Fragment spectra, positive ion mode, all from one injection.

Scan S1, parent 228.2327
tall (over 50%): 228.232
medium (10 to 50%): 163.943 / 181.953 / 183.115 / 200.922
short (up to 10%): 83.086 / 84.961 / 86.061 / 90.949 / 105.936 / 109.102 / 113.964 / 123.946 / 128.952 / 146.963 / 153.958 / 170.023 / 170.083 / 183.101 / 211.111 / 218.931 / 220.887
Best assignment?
Ion formula probably C14H30NO+. A better scan would help confirm this. RT = 31 s

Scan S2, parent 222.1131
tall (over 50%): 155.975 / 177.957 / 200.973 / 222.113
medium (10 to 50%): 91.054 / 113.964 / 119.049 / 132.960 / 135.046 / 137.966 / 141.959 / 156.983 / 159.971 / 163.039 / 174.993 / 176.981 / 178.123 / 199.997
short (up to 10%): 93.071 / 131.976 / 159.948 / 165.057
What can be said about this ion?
Composition C12H16NO3+; not identified further. Some main peaks are unassigned, so the spectrum may be mixed. RT = 32 s

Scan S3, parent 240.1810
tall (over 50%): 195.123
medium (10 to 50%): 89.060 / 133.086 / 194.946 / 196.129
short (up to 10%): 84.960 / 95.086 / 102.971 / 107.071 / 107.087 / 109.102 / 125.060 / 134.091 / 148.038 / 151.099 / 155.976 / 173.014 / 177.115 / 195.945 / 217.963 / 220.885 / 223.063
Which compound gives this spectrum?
Likely formula C10H22O5 ([M+NH4]+, ion C10H26NO5+). Estimated probability 0.75. RT = 32 s.
Annotated peaks: 195.123 C8H19O5+ (C2H7N lost) | 89.060 C4H9O2+
Ranked candidates for C10H22O5 [M+NH4]+: 0.48 3,6,9,12-Tetraoxatetradecan-1-ol, CCOCCOCCOCCOCCO | 0.52 other

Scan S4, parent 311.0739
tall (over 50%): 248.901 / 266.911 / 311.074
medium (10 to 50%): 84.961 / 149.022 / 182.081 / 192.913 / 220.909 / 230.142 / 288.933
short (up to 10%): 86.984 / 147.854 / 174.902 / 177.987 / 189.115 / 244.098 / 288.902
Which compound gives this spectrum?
Likely formula C12H16O8 ([M+Na]+, ion C12H16NaO8+). Some main peaks are unassigned, so the spectrum may be mixed. RT = 33 s

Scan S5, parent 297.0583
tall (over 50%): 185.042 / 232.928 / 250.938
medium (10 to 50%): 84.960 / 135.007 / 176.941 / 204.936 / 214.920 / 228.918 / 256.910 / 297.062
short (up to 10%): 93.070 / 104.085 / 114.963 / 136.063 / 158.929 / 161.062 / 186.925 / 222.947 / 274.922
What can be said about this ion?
Ion formula probably C11H14NaO8+. A better scan would help confirm this. Some main peaks are unassigned, so the spectrum may be mixed. RT = 33 s

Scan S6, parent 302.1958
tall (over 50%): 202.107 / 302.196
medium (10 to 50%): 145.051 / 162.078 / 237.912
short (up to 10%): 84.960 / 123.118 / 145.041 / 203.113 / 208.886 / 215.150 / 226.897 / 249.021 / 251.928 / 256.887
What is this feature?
Likely formula C15H27NO5 ([M+H]+, ion C15H28NO5+). A better scan would help confirm this. Estimated probability 0.78. RT = 33 s.
Annotated peaks: 302.196 C15H28NO5+ precursor | 202.107 C9H16NO4+ | 145.051 C9H7NO+• | 123.118 C9H15+
Ranked candidates for C15H27NO5 [M+H]+: 0.42 CC1(C)CC(O)CC(C)(C)N1CCOC(=O)CCC(=O)O | 0.58 other

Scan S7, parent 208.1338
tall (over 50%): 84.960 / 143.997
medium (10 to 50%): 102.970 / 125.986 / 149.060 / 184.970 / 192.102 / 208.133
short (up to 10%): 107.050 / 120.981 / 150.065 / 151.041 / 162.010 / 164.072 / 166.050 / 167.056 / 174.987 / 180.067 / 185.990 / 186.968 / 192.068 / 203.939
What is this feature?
Ion formula probably C12H18NO2+. Some main peaks are unassigned, so the spectrum may be mixed. RT = 34 s

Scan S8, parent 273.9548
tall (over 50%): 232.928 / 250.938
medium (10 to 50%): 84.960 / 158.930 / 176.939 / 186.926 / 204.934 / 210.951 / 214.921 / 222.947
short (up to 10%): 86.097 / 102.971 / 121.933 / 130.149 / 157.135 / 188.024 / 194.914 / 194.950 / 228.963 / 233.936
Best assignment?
Reads as inorganic or metal-containing ion. Estimated probability 0.80. RT = 35 s

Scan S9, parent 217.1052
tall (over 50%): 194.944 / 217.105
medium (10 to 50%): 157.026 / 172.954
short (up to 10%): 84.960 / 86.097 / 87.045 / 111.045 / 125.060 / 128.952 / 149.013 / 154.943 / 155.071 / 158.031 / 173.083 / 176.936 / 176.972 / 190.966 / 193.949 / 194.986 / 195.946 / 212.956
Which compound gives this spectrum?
Reads as inorganic or metal-containing ion. A better scan would help confirm this. Estimated probability 0.78. RT = 36 s

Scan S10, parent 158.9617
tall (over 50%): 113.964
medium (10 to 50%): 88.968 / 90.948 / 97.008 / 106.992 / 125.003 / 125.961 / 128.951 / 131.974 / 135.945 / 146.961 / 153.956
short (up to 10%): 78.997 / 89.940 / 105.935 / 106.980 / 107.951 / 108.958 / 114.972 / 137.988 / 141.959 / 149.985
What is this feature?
Reads as inorganic or metal-containing ion. Estimated probability 0.80. RT = 38 s

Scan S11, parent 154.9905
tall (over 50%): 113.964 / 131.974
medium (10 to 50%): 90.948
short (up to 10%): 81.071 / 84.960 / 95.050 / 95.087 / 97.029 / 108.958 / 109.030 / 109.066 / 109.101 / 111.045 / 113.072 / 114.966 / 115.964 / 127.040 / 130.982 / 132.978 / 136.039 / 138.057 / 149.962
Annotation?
Reads as inorganic or metal-containing ion. Estimated probability 0.80. RT = 38 s

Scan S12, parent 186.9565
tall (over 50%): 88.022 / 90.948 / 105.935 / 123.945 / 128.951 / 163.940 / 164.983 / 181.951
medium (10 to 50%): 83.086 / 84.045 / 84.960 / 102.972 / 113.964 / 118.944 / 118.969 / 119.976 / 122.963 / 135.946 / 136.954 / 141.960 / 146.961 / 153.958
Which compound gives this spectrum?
Reads as inorganic or metal-containing ion. Estimated probability 0.80. RT = 39 s

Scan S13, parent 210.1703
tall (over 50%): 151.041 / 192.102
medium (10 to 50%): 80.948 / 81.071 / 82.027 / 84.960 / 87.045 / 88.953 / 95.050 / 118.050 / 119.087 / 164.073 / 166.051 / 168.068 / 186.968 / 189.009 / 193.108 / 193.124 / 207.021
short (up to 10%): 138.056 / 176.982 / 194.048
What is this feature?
No confident match or formula. RT = 39 s

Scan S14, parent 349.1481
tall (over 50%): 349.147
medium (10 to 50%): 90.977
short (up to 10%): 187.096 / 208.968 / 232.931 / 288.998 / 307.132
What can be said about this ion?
Ion formula probably C13H26NaO9+. A better scan would help confirm this. RT = 39 s

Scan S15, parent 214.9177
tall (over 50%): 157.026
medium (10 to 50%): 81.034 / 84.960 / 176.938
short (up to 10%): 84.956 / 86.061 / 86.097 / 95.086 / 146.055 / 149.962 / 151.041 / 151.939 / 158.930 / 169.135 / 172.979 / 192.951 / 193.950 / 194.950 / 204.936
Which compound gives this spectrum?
Reads as inorganic or metal-containing ion. Estimated probability 0.80. RT = 40 s

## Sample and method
Species: Zea mays
Acquired on: Q-Exactive
Preparation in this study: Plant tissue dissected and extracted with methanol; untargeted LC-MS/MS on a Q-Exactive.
Sample metadata: material: corn plant tissue; extract: methanol; treatment: untreated control
Dataset: Corn-Bacillus Interaction V
